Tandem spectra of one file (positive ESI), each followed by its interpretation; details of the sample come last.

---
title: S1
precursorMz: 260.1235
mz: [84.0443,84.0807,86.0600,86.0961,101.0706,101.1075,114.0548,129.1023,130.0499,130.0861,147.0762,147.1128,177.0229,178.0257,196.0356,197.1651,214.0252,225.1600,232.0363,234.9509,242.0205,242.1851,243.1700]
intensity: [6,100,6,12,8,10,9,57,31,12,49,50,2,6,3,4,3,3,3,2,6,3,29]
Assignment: Tentative composition C10H18N3O5+. This ion alone may not settle the call. Confidence 0.64. RT 239 s.
Fragment ions: 84.0443 C4H6NO+; 84.0807 C5H10N+; 86.0600 C4H8NO+; 86.0961 C5H12N+; 101.0706 C4H9N2O+; 101.1075 C5H13N2+; 114.0548 C5H8NO2+; 129.1023 C6H13N2O+; 130.0499 C5H8NO3+; 130.0861 C6H12NO2+; 147.0762 C5H11N2O3+; 147.1128 C6H15N2O2+

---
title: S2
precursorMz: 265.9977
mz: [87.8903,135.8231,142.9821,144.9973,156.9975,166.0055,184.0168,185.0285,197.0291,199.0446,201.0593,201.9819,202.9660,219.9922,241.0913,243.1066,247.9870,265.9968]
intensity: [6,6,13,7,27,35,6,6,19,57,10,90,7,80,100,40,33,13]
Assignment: Tentative composition C9H10Cl2NO4+. Some main peaks are unassigned, so the spectrum may be mixed. RT 234 s.

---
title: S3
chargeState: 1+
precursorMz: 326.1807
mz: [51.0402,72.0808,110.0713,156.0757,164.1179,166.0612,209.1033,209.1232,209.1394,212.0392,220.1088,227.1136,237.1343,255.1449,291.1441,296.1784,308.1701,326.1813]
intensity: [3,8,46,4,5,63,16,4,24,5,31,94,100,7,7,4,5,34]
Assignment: Tentatively CC(NC(=O)C(Cc1cnc[nH]1)NC(=O)C(N)C(C)C)C(=O)O or a related isomer (C14H23N5O4, [M+H]+). Class: Polypeptides. Confidence 0.65. RT 231 s.
Fragment ions: 72.0808 C4H10N+; 110.0713 C5H8N3+; 164.1179 C9H14N3+; 166.0612 C7H8N3O2+; 209.1033 C9H13N4O2+; 209.1394 C10H17N4O+; 220.1088 C11H14N3O2+; 227.1136 C9H15N4O3+ (C5H9NO lost); 237.1343 C11H17N4O2+ (C3H7NO2 lost); 255.1449 C11H19N4O3+ (C3H5NO lost); 291.1441 C14H19N4O3+ (H2O + NH3 lost); 326.1813 C14H24N5O4+ precursor
Structure candidates for C14H23N5O4 [M+H]+, most likely first: CC(NC(=O)C(Cc1cnc[nH]1)NC(=O)C(N)C(C)C)C(=O)O: 0.65; something else: 0.35

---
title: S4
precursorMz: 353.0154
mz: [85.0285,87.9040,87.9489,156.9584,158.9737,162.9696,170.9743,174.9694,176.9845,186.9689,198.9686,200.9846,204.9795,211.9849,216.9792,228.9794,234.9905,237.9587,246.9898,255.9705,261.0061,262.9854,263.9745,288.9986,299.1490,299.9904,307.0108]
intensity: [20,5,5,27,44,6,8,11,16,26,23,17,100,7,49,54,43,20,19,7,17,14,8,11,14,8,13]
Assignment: Likely inorganic or metal-containing ion. Confidence 0.80. RT 223 s.

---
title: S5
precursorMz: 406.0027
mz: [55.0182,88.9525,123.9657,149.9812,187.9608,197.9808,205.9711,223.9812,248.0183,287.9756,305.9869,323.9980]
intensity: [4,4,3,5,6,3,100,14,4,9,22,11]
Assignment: Likely inorganic or metal-containing ion. Confidence 0.65. RT 241 s.

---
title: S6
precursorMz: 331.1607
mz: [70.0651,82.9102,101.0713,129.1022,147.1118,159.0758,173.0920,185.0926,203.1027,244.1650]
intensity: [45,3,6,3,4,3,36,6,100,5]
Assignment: Ion C13H23N4O6+, likely [M+H]+ of C13H22N4O6; structure open. Class: Carboxylic acids and derivatives. This scan alone may not settle the call. Confidence 0.83. RT 245 s.
Fragment ions: 70.0651 C4H8N+; 101.0713 C4H9N2O+; 147.1118 C6H15N2O2+; 173.0920 C7H13N2O3+; 185.0926 C8H13N2O3+; 203.1027 C8H15N2O4+; 244.1650 C11H22N3O3+ (C2HNO3 lost)
Structure candidates for C13H22N4O6 [M+H]+, most likely first: Ser-Gln-Pro, NC(=O)CCC(NC(=O)C(N)CO)C(=O)N1CCCC1C(=O)O: 0.38; something else: 0.62

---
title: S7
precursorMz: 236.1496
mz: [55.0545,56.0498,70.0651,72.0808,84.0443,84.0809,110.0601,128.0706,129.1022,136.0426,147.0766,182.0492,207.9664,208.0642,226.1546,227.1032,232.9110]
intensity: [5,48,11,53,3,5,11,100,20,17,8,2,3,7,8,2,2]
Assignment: By mass alone: 129.1022 C6H13N2O+, 72.0808 C4H10N+, 70.0651 C4H8N+, 56.0498 C3H6N+, 55.0545 C4H7+. Ranked ion formulas (unconfirmed): C10H22NO5+ (60% of fragment height). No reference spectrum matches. RT 244 s.

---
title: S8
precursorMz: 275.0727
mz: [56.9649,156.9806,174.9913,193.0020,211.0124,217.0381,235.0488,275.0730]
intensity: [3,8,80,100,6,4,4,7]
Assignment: Tentative composition C9H16NaO8+. Some main peaks are unassigned, so the spectrum may be mixed. RT 246 s.

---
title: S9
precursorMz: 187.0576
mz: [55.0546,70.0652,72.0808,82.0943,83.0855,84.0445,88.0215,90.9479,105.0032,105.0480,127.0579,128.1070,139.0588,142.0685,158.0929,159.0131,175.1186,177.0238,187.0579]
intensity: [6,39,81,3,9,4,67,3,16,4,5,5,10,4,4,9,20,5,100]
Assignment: By mass alone: 55.0546 C4H7+. Formula: undetermined. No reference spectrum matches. RT 243 s.

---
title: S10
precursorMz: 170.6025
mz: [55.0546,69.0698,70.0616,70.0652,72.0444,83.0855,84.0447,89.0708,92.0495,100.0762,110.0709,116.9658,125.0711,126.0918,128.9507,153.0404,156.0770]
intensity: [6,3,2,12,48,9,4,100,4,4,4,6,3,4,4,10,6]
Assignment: Formula: undetermined. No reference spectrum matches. RT 234 s.

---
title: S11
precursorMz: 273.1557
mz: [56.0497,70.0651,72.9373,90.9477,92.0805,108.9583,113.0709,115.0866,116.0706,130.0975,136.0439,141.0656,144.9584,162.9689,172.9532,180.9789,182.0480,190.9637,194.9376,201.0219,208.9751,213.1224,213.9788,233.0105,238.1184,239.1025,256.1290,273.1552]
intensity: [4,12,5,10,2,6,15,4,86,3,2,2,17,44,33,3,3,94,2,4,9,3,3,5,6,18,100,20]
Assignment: Ion C11H21N4O4+, likely [M+H]+ of C11H20N4O4; structure open. RT 244 s.

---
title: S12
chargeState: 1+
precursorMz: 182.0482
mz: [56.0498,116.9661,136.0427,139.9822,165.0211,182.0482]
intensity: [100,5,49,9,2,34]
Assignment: [M+H]+ of C5H11NO4S; probably methionine sulfone, CS(=O)(=O)CCC(N)C(=O)O or a near isomer. Class: Carboxylic acids and derivatives. Confidence 0.72. RT 224 s.
Fragment ions: 56.0498 C3H6N+; 136.0427 C4H10NO2S+ (CH2O2 lost); 182.0482 C5H12NO4S+ precursor
Structure candidates for C5H11NO4S [M+H]+, most likely first: methionine sulfone, CS(=O)(=O)CCC(N)C(=O)O: 0.43; something else: 0.57

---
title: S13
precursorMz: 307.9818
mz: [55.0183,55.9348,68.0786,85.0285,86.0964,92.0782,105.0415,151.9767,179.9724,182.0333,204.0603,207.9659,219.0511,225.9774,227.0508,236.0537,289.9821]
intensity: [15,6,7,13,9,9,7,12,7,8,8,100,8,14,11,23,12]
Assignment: By mass alone: 86.0964 C5H12N+, 85.0285 C4H5O2+, 55.0183 C3H3O+. Formula: undetermined. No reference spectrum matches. RT 246 s.

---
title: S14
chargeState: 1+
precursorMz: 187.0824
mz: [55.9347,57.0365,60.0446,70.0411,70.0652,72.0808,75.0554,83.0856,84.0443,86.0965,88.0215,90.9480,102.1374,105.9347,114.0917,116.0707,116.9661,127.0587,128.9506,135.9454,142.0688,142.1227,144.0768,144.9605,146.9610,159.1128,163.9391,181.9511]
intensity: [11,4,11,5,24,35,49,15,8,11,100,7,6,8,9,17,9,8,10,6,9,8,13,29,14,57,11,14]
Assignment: Composition C6H11N4O3+; not identified further. This ion alone may not settle the call. RT 229 s.

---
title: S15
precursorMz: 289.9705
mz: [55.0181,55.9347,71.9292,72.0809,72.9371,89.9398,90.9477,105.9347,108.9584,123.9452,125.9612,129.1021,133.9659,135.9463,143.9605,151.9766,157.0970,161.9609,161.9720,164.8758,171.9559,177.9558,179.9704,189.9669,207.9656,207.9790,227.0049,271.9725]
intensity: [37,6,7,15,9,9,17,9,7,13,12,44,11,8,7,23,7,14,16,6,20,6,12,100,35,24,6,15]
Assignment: Likely inorganic or metal-containing ion. Confidence 0.65. RT 242 s.

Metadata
Species: Homo sapiens
Preparation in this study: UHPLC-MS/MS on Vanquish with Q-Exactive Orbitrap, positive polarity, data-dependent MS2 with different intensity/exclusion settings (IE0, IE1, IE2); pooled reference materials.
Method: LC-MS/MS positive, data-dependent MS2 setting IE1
Material: vaginal fluid
Dataset: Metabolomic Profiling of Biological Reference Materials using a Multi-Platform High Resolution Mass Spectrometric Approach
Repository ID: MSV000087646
